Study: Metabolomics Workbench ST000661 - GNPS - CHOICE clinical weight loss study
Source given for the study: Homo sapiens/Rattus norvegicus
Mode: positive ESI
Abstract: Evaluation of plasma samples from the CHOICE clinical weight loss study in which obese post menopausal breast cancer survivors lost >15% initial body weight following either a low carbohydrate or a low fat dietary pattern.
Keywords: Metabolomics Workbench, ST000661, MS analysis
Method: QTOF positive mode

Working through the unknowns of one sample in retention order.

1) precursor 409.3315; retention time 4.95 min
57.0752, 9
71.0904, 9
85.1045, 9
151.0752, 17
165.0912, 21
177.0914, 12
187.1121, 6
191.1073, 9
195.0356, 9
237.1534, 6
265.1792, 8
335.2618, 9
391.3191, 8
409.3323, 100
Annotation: Tentative composition C25H45O4+. This scan alone may not settle the call.

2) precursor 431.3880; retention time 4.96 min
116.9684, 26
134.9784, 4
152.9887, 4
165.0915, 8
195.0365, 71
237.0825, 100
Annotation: Tentative composition C29H51O2+. Much of the strong signal is not assigned to this ion.

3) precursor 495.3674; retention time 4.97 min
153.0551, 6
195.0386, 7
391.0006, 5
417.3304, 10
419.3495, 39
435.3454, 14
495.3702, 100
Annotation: Tentative composition C29H51O6+. This scan alone may not settle the call.

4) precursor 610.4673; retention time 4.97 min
165.0902, 38 C10H13O2+
416.2159, 6
431.3877, 100 C29H51O2+
593.4336, 4
610.4616, 46 C35H64NO7+ (precursor)
Annotation: [M+NH4]+ of C35H60O7; a weak lead is Cc1c(C)c2c(c(C)c1OC1OC(CO)C(O)C(O)C1O)CCC(C)(CCCC(C)CCCC(C)CCCC(C)C)O2 or something close to it. Likely class: Prenol lipids.
Structure candidates for C35H60O7 [M+NH4]+, most likely first: Cc1c(C)c2c(c(C)c1OC1OC(CO)C(O)C(O)C1O)CCC(C)(CCCC(C)CCCC(C)CCCC(C)C)O2 68%; Cc1c(C)c2c(c(C)c1OC1OC(C(O)CO)C(O)C1O)CCC(C)(CCCC(C)CCCC(C)CCCC(C)C)O2 5%; something else 27%

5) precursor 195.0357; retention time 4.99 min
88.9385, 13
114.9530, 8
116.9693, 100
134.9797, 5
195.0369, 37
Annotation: Likely inorganic or metal-containing ion.

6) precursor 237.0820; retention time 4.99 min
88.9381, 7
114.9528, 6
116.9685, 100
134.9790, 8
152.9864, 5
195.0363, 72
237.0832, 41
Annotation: Reads as calcium adduct ion (CaC8H21O3S+).

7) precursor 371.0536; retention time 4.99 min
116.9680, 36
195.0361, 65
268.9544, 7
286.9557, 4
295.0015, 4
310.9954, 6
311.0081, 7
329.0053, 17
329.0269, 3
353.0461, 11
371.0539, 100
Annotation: Likely metal adduct ion.

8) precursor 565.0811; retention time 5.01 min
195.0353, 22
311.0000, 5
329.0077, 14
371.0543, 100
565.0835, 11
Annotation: Candidate ion formulas, none certain: C16H27N2O16P2+ (95% of fragment height). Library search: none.

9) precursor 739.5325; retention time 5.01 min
184.0743, 5
426.2750, 2
556.4692, 19 C34H63NNaO3+
556.5033, 2
680.4653, 34 C36H68NNaO7P+
681.5703, 2
739.5357, 100 C39H77N2NaO7P+ (precursor)
Annotation: Likely formula C39H77N2O7P ([M+Na]+, ion C39H77N2NaO7P+). Likely class: Sphingolipids.

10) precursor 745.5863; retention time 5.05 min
124.9978, 2 C4HN2O3+
184.0728, 39 C5H15NO4P+
463.3275, 8 C23H48N2O5P+
474.4640, 2
514.4565, 29
514.4851, 5 C31H64NO4+
638.4633, 8
687.5444, 3 C38H76N2O6P+
697.5199, 5
705.5389, 2
713.4896, 2
727.5218, 2
727.5704, 2
745.5834, 100 C41H82N2O7P+ (precursor)
Annotation: A weak lead: SM 36:2;O3, C41H81N2O7P, [M+H]+. This scan alone may not settle the call.

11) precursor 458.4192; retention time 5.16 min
98.0952, 1
156.1379, 4 C9H18NO+
174.1486, 15 C9H20NO2+
325.3080, 16
440.4058, 2
440.4224, 1
441.3838, 1
458.4201, 100 C27H56NO4+ (precursor)
Annotation: Likely formula C27H55NO4 ([M+H]+, ion C27H56NO4+). Likely class: Fatty Acyls. This scan alone may not settle the call.

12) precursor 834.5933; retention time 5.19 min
184.0728, 8 C9H12O4+•
236.2368, 10 C16H30N+
264.2670, 3
462.4647, 3 C31H60NO+
474.4695, 5 C32H60NO+
492.4779, 48 C32H62NO2+
510.4884, 9 C32H64NO3+
654.5334, 2 C38H72NO7+
664.4933, 2
723.5355, 7
776.5517, 2 C41H78NO12+
781.5579, 3
816.5857, 46 C44H82NO12+
834.5909, 100 C44H84NO13+ (precursor)
Annotation: A weak lead: Hex2Cer 32:1;O2, C44H83NO13, [M+H]+.

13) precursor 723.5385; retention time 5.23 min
540.4760, 24
664.4683, 34 C36H68NNaO6P+
723.5422, 100 C39H77N2NaO6P+ (precursor)
Annotation: A weak lead: SM 34:2;O2, C39H77N2O6P, [M+Na]+.

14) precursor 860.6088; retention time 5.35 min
262.2523, 19 C18H32N+
264.2693, 5 C18H34N+
500.4839, 11 C34H62NO+
518.4929, 77 C34H64NO2+
536.5077, 12 C34H66NO3+
680.5480, 5 C40H74NO7+
802.5389, 4
842.6001, 78 C46H84NO12+
860.6116, 100 C46H86NO13+ (precursor)
Annotation: A weak lead: Hex2Cer 34:2;O2, C46H85NO13, [M+H]+.

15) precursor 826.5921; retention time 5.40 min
184.0732, 32 C5H15NO4P+
621.4846, 4 C34H70O7P+
643.4694, 65 C36H68O7P+
767.4607, 61
767.5720, 4
808.5828, 100 C46H83NO8P+
823.9537, 5
Annotation: A weak lead: PC 38:4;O, C46H84NO9P, [M+H]+. This scan alone may not settle the call.

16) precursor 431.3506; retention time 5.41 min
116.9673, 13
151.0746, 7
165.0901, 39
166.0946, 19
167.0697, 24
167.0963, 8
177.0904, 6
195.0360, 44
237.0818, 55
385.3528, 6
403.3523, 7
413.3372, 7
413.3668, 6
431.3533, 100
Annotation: The ion is C28H47O3+. This scan alone may not settle the call.

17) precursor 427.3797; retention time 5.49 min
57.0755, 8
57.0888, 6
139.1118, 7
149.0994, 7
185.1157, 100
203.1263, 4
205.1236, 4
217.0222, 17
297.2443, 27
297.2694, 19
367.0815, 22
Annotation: The ion is C26H51O4+. This scan alone may not settle the call.

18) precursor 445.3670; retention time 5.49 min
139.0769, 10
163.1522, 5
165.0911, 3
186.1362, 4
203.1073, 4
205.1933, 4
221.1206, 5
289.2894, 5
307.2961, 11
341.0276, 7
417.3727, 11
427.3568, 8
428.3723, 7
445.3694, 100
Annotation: Tentative composition C29H49O3+. This scan alone may not settle the call.

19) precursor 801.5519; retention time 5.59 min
219.1749, 100 C15H23O+
728.4620, 4 C44H62N3O6+
784.5261, 25 C48H70N3O6+
801.5529, 66 C48H73N4O6+ (precursor)
Annotation: Tentatively Irganox 3114, CC(C)(C)c1cc(Cn2c(=O)n(Cc3cc(C(C)(C)C)c(O)c(C(C)(C)C)c3)c(=O)n(Cc3cc(C(C)(C)C)c(O)c(C(C)(C)C)c3)c2=O)cc(C(C)(C)C)c1O (C48H69N3O6, [M+NH4]+).
Structure candidates for C48H69N3O6 [M+NH4]+, most likely first: Irganox 3114, CC(C)(C)c1cc(Cn2c(=O)n(Cc3cc(C(C)(C)C)c(O)c(C(C)(C)C)c3)c(=O)n(Cc3cc(C(C)(C)C)c(O)c(C(C)(C)C)c3)c2=O)cc(C(C)(C)C)c1O 66%; something else 34%

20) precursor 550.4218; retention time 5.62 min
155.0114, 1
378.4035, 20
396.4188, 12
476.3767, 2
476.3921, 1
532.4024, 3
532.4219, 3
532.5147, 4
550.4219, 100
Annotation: Tentative composition C29H61NO6P+. This scan alone may not settle the call.

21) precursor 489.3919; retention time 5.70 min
131.0884, 5
137.1001, 19
151.0750, 8 C9H11O2+
163.0783, 5
165.0898, 8
177.0929, 21
191.1413, 9
303.2283, 7
331.2686, 8
359.2882, 16
383.3658, 16 C28H47+
429.3720, 100 C29H49O2+
489.3969, 95 C31H53O4+ (precursor)
Annotation: Tentative composition C31H53O4+. Likely class: Prenol lipids. This scan alone may not settle the call.

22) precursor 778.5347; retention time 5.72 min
146.9816, 2 C2H5NaO4P+
184.0736, 1
573.4904, 2 C37H65O4+
595.4696, 12
719.4622, 14 C39H69NaO8P+
776.0485, 1
778.5350, 100 C42H78NNaO8P+ (precursor)
Annotation: Tentative composition C42H78NNaO8P+. Likely class: Glycerophospholipids.

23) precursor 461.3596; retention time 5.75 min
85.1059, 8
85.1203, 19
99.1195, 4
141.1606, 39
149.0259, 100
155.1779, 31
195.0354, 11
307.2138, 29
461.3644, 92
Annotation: Tentative composition C29H49O4+. This scan alone may not settle the call. Much of the strong signal is not assigned to this ion.

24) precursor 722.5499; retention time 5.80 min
184.0735, 2 C5H15NO4P+
264.2714, 1
280.2623, 2 C18H34NO+
346.0175, 1
462.8015, 1
502.4998, 12 C34H64NO+
520.5099, 9 C34H66NO2+
638.4116, 2
652.4310, 1
652.4559, 1
682.4512, 3
693.0131, 8
720.2670, 1
722.5488, 100 C42H77NO6P+ (precursor)
Annotation: A weak lead: PC O-34:4, C42H78NO7P, [M+H-H2O]+. This scan alone may not settle the call.

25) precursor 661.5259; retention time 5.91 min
264.2688, 11 C18H34N+
280.2648, 7 C18H34NO+
502.4969, 42 C34H64NO+
520.5089, 100 C34H66NO2+
600.4770, 4 C34H67NO5P+
643.5161, 15 C36H72N2O5P+
661.5281, 64 C36H74N2O6P+ (precursor)
Annotation: Likely the lipid PE-Cer 34:1;O2 (C36H73N2O6P, [M+H]+).

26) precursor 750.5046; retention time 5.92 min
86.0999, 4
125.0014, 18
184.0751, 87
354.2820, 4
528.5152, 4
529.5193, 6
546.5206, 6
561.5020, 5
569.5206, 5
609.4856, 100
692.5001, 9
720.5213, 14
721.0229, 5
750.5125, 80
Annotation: The ion is C42H73NO8P+.

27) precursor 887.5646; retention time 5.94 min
341.3053, 12 C21H41O3+
627.5342, 100 C41H71O4+
887.5563, 45 C47H84O13P+ (precursor)
Annotation: A weak lead: PI 38:4, C47H83O13P, [M+H]+.

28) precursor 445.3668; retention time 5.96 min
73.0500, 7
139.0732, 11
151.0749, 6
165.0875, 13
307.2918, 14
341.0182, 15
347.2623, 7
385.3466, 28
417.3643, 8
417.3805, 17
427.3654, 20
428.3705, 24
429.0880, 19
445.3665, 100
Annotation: Tentative composition C29H49O3+.

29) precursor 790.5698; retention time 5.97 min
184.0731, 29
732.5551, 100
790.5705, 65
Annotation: Tentative composition C46H81NO7P+. This scan alone may not settle the call. Much of the strong signal is not assigned to this ion.
